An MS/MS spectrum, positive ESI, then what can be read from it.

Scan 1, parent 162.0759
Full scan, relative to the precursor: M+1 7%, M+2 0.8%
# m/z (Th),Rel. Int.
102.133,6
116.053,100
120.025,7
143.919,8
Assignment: Composition C6H12NO4+; not identified further. A better scan would help confirm this. Some main peaks are unassigned, so the spectrum may be mixed. RT 10.4 min. Collision energy 35.

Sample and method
Study organism: Cucurbita maxima
Acquired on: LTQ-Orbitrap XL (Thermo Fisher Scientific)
Sample: isolate: KDRI2022_SE67_CM0001; organism: Cucurbita maxima; tissue: fruit; treatment: boiled
Study: LC-MS analysis of boiled squash
